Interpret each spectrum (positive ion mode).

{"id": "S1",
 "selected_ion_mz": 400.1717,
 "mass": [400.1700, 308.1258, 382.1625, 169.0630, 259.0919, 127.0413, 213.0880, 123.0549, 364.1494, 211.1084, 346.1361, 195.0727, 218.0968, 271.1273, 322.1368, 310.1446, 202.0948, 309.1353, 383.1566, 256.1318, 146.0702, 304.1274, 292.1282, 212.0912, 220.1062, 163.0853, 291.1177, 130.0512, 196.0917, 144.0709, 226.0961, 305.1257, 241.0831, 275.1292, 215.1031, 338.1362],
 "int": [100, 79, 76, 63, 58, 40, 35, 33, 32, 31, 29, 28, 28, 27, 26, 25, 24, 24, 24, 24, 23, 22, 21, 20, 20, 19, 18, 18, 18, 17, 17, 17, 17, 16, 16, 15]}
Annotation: Tentative formulas, best first: C17H26N3O8+ (92% of fragment height). If right, neutral C17H25N3O8, [M+H]+. Under C17H26N3O8+: main product ions: 382.1625 C17H24N3O7+, 364.1494 C17H22N3O6+, 309.1353 C16H21O6+, 304.1274 C15H18N3O4+, 292.1282 C14H18N3O4+, 291.1177 C11H19N2O7+, 275.1292 C16H19O4+, 271.1273 C12H19N2O5+, 259.0919 C10H15N2O6+, 256.1318 C16H18NO2+, 241.0831 C10H13N2O5+, 220.1062 C11H14N3O2+, 218.0968 C16H12N+, 215.1031 C9H15N2O4+, 213.0880 C9H13N2O4+, 212.0912 C10H14NO4+, 211.1084 C10H15N2O3+, 196.0917 C5H14N3O5+, 163.0853 C9H11N2O+, 146.0702 C8H8N3+, 123.0549 C6H7N2O+. Precursor loses H2O to 382.1625, 2 H2O to 364.1494, C5H7NO3 to 271.1273, C6H12O6 to 220.1062. RT = 0.9 min

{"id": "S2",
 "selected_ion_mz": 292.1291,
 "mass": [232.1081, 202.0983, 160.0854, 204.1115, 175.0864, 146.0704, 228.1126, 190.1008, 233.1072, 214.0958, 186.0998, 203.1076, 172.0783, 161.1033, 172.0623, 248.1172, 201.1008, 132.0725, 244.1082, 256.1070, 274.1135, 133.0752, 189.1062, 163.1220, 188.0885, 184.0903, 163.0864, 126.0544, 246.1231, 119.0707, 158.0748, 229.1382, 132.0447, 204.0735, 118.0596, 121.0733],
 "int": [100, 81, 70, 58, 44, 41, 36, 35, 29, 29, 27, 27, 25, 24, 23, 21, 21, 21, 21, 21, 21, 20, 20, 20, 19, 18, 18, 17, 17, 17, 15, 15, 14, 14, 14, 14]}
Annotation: C14H18N3O4+; most likely C14H17N3O4 as [M+H]+. No structure assigned. (p = 0.82). RT = 1.8 min.
Assigned peaks: 256.1070 C14H14N3O2+; 248.1172 C13H16N2O3+•; 246.1231 C13H16N3O2+; 244.1082 C13H14N3O2+; 232.1081 C12H14N3O2+; 228.1126 C13H14N3O+; 214.0958 C12H12N3O+; 204.1115 C11H14N3O+; 203.1076 C13H15O2+; 202.0983 C11H12N3O+; 201.1008 C12H13N2O+; 175.0864 C10H11N2O+; 172.0623 C10H8N2O+•; 163.1220 C10H15N2+; 163.0864 C9H11N2O+; 146.0704 C8H8N3+; 133.0752 C8H9N2+; 132.0447 C8H6NO+; 126.0544 C6H8NO2+; 119.0707 C5H11O3+

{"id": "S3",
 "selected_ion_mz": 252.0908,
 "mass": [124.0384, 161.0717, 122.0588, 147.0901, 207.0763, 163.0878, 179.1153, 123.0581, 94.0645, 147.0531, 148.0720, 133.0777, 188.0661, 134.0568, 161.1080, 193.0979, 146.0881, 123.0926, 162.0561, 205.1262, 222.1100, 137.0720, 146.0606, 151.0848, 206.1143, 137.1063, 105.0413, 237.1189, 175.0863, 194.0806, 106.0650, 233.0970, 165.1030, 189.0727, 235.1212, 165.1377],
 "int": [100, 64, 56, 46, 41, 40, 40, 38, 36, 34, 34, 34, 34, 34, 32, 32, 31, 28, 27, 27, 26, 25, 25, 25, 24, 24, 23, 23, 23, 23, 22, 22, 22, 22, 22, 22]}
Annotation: Tentative formulas, best first: C10H14N5OS+ (62% of fragment height). Low-mass fragments fit 123.0926 C7H11N2+, 106.0650 C7H8N+, 94.0645 C6H8N+. RT = 1.8 min

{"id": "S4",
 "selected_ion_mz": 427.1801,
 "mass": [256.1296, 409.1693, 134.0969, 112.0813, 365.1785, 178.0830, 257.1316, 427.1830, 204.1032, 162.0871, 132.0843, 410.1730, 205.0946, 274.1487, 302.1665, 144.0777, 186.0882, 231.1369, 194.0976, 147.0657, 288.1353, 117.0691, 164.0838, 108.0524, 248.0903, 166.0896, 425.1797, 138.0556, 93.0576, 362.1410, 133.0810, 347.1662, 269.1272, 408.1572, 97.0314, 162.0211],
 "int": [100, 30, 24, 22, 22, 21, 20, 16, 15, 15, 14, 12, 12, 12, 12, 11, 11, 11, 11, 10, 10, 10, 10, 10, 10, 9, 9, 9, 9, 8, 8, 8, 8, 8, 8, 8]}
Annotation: Tentative formulas, best first: C22H24FN4O4+ (90% of fragment height). Precursor loses H2O to 409.1693. Low-mass fragments fit 138.0556 C7H8NO2+, 134.0969 C9H12N+. RT = 2.0 min

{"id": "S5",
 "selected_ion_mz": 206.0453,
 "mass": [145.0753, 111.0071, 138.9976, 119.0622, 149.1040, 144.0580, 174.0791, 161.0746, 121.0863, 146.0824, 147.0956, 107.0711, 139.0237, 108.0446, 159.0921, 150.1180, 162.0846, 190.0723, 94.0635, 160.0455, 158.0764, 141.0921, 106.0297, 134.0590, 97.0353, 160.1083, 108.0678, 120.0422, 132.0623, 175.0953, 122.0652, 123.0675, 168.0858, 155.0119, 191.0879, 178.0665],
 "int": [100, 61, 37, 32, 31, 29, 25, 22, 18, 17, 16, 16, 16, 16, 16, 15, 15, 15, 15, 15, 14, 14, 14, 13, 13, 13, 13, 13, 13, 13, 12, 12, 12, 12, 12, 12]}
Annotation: Tentative composition C10H8NO4+. This ion alone may not settle the call. Much of the strong signal is not assigned to this ion. RT = 1.4 min

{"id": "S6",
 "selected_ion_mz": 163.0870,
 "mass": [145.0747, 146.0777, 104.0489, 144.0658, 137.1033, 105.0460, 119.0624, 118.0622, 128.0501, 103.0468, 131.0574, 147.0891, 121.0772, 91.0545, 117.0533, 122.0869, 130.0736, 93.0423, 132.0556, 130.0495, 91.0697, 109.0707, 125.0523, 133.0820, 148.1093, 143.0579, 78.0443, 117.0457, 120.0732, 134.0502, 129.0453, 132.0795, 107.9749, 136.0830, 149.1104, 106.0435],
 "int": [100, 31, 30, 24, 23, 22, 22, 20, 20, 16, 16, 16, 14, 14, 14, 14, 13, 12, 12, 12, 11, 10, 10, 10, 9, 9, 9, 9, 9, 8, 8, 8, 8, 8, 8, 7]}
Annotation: C9H11N2O+; most likely C9H10N2O as [M+H]+. No structure assigned. Much of the strong signal is not assigned to this ion. RT = 1.9 min

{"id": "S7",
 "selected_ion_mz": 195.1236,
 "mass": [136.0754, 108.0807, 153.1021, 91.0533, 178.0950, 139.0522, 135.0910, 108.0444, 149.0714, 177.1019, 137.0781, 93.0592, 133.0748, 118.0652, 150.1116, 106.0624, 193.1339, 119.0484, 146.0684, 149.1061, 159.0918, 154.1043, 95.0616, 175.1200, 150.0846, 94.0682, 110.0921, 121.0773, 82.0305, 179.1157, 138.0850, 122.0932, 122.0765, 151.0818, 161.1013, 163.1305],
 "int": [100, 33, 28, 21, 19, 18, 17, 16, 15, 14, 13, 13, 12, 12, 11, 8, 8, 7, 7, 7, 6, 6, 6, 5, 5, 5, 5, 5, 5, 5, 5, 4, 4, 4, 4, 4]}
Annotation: Tentative formulas, best first: C9H15N4O+ (61% of fragment height). Under C9H15N4O+: peaks explained: 153.1021 C8H13N2O+, 149.0714 C8H9N2O+, 136.0754 C8H10NO+, 135.0910 C8H11N2+, 133.0748 C8H9N2+, 118.0652 C8H8N+, 108.0807 C7H10N+, 108.0444 C6H6NO+, 91.0533 C7H7+. RT = 0.8 min

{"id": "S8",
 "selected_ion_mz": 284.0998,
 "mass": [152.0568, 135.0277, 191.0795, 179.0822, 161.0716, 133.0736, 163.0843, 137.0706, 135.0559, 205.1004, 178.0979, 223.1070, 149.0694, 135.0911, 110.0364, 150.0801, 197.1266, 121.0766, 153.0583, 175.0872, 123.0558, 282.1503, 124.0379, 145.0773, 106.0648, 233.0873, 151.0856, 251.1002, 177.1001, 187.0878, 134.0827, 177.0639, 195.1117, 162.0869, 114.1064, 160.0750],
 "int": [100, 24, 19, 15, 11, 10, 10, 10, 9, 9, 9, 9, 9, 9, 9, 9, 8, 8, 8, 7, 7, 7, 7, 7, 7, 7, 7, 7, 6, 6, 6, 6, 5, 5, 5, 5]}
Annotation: C10H14N5O5+; most likely C10H13N5O5 as [M+H]+. No structure assigned. (p = 0.72). RT = 1.6 min.
Assigned peaks: 179.0822 C9H11N2O2+; 178.0979 C9H12N3O+; 161.0716 C9H9N2O+; 152.0568 C5H6N5O+; 151.0856 C8H11N2O+; 137.0706 C7H9N2O+; 135.0911 C8H11N2+; 135.0559 C7H7N2O+; 135.0277 C4H7O5+; 123.0558 C6H7N2O+; 121.0766 C7H9N2+; 106.0648 C7H8N+
Ranked candidates for C10H13N5O5 [M+H]+: 0.10 Guanosine, Nc1nc2c(ncn2C2OC(CO)C(O)C2O)c(=O)[nH]1; 0.90 other

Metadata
Organism or sample type: Solanum tuberosum
Mass spectrometer: maXis Impact
Treatment: Chips
Strain: All Blue
Flesh color: Purple
Method: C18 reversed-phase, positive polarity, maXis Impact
Material: potato tuber
Title: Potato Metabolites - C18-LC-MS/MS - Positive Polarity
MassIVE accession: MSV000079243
